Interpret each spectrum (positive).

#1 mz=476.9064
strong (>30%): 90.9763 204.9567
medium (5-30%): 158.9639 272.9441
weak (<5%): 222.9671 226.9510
Likely inorganic or metal-containing ion. (p = 0.80). Retention 43 s.

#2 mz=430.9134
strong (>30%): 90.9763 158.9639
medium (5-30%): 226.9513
Likely salt cluster ion: C6H6O12Na7+. (p = 0.84). Retention 44 s.

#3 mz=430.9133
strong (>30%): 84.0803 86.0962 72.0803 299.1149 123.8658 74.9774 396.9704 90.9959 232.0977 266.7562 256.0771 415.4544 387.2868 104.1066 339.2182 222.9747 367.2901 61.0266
Likely salt cluster ion: C6H6O12Na7+. A better scan would help confirm this. (p = 0.83). Retention 45 s.

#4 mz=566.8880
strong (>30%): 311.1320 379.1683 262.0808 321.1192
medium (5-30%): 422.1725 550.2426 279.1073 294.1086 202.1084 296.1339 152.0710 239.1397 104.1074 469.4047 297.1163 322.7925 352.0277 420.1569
Likely inorganic or metal-containing ion. A better scan would help confirm this. (p = 0.78). Retention 46 s.

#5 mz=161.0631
strong (>30%): 161.0632 [precursor] 99.0439 [C5H7O2+]
medium (5-30%): 71.0490 [C4H7O+] 61.0105 [C2H5S+]
Tentative composition C7H13O2S+. (p = 0.84). Retention 55 s.
Chance of each structure for C7H13O2S [M]+: [(E)-4-methoxy-4-oxobut-2-enyl]-dimethylsulfanium, COC(=O)C=CC[S+](C)C 10%; C=C(C[S+](C)C)C(=O)OC (in silico) 5%; CC(=O)C(=O)CC[S+](C)C (in silico) 4%; something else 81%

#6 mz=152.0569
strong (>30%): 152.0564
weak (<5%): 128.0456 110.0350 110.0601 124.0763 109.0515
Composition C5H6N5O+; not identified further. Retention 62 s.

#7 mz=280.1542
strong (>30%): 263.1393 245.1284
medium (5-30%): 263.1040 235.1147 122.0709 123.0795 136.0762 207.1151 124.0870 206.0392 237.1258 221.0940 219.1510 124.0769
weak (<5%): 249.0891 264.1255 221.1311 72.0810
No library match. No confident formula. Small ions: 124.0870 C6H10N3+, 122.0709 C6H8N3+. Retention 81 s.

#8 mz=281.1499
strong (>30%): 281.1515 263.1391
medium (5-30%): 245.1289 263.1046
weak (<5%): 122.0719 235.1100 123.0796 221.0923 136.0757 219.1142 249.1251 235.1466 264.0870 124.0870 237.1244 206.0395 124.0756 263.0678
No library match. Ranked ion formulas (unconfirmed): C14H21N2O4+ (score 0.87, explains 41%). Top candidate: [M+H]+ of C14H20N2O4. Under C14H21N2O4+: fragments: 263.1391 C14H19N2O3+, 245.1289 C14H17N2O2+, 221.0923 C11H13N2O3+, 136.0757 C8H10NO+, 124.0756 C7H10NO+, 123.0796 C8H11O+. Mass differences fit H2O to 263.1391, 2 H2O to 245.1289. Retention 83 s.

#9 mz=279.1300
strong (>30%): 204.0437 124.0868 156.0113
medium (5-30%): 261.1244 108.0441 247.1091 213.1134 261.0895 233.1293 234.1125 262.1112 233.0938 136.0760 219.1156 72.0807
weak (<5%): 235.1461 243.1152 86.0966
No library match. No confident formula. Small ions: 136.0760 C8H10NO+, 108.0441 C6H6NO+, 72.0807 C4H10N+. Retention 86 s.

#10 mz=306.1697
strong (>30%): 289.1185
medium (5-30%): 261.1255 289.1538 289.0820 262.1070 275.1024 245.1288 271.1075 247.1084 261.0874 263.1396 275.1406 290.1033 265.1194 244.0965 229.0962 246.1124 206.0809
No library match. No confident formula. Retention 87 s.

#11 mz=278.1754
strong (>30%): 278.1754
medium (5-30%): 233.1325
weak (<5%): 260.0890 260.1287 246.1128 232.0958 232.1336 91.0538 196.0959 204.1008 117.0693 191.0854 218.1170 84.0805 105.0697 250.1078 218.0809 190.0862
Tentative composition C16H24NO3+. A better scan would help confirm this. Retention 90 s.

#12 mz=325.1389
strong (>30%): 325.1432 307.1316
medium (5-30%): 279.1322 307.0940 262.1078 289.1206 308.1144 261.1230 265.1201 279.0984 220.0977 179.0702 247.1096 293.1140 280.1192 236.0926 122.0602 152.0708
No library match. No confident formula. Mass differences fit CH2O2 to 279.1322, CH2O2 + H2O to 261.1230, C8H13NO5 to 122.0602. Small ions: 152.0708 C8H10NO2+, 122.0602 C7H8NO+. Retention 92 s.

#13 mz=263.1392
strong (>30%): 246.1124 [C14H16NO3+]
medium (5-30%): 145.0649 [C10H9O+] 218.1159 204.1010 [C12H14NO2+] 246.1479 236.1289 [C13H18NO3+] 218.0807 [C12H12NO3+] 232.0970 [C13H14NO3+] 220.1332 [C13H18NO2+] 190.0862 [C11H12NO2+] 246.0767 190.1225 [C12H16NO+] 228.1018 [C14H14NO2+] 220.0960 [C12H14NO3+] 232.1318 162.0913 [C10H12NO+] 208.0958 [C11H14NO3+] 173.0603 [C11H9O2+]
Tentative composition C14H19N2O3+. (p = 0.65). Retention 93 s.

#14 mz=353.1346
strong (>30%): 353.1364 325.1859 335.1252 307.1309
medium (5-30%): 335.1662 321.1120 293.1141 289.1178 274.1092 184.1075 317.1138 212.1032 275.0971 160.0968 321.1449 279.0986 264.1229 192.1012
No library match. No confident formula. Mass differences fit 2 H2O to 317.1138, C2H4O2 to 293.1141, CH2O2 + H2O to 289.1178. Small ions: 160.0968 C7H14NO3+. Retention 94 s.

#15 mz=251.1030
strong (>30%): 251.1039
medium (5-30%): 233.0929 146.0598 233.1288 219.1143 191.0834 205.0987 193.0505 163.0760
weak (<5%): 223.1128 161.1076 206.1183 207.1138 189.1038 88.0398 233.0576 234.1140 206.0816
Composition C12H15N2O4+; not identified further. Retention 94 s.

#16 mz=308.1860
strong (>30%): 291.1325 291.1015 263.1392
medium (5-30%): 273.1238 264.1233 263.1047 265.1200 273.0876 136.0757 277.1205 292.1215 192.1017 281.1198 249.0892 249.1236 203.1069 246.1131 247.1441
Likely metal adduct ion. (p = 0.80). Retention 94 s.

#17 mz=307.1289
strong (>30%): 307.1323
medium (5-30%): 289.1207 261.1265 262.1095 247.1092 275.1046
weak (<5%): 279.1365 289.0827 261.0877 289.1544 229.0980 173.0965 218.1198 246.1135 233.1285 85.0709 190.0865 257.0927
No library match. No confident formula. Mass differences fit C2H6O to 261.0877, C2H2O3 to 233.1285. Retention 97 s.

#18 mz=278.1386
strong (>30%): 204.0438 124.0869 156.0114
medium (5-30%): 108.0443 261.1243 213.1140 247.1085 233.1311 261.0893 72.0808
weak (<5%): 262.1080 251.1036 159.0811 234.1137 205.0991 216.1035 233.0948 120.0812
Tentative composition C15H20NO4+. This spectrum alone may not be enough to confirm it. Some main peaks are unassigned, so the spectrum may be mixed. Retention 102 s.

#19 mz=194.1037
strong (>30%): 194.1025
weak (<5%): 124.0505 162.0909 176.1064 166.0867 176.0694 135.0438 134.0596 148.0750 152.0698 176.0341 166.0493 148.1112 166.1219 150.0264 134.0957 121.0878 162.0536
Tentative composition C8H12N5O+. Retention 107 s.

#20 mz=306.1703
strong (>30%): 306.1705 [precursor]
medium (5-30%): 274.1442 [C16H20NO3+] 96.0808 [C6H10N+]
weak (<5%): 288.1252 260.1302 260.0920 289.1196 278.1394 [C15H20NO4+] 228.1384 [C15H18NO+] 261.1221 278.1012 288.1631 260.1676 232.0972 [C13H14NO3+] 234.1124 [C13H16NO3+] 204.9187 288.0862 259.9884
Tentative composition C17H24NO4+. (p = 0.70). Retention 109 s.

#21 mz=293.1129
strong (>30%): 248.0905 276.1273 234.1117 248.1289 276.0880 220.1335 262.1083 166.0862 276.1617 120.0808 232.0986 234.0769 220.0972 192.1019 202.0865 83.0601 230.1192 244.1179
Tentative composition C14H17N2O5+. Retention 110 s.

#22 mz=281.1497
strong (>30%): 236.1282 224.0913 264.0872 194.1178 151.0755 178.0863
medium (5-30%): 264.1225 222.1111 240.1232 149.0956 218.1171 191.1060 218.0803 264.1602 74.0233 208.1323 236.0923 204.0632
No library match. No confident formula. Mass differences fit NH3 to 264.1225, CH3NO to 236.1282, C2H7N to 236.0923. Small ions: 151.0755 C9H11O2+, 149.0956 C10H13O+, 74.0233 C2H4NO2+. Retention 111 s.

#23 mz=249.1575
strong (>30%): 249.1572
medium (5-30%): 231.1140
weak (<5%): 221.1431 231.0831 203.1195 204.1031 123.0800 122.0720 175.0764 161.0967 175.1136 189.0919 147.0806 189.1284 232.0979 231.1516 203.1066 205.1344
Composition C12H22N2NaO2+; not identified further. Another ion of the same compound would help confirm this. Retention 112 s.

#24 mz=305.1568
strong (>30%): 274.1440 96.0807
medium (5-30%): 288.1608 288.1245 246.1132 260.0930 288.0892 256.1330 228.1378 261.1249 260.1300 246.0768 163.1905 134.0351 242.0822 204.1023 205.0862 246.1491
Composition C12H26NaO7+; not identified further. Another ion of the same compound would help confirm this. Some main peaks are unassigned, so the spectrum may be mixed. Retention 118 s.

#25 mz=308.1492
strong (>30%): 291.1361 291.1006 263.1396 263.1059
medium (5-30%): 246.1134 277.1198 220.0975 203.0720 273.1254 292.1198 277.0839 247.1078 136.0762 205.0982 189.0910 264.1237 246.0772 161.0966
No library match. No confident formula. Retention 118 s.

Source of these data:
Source given for the study: environmental samples
MS platform: Q Exactive
Preparation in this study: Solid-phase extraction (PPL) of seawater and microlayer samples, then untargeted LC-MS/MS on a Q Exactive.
Material: total organic matter
Extract: solid-phase extraction (PPL)
Setting: seaspray mesocosm
Data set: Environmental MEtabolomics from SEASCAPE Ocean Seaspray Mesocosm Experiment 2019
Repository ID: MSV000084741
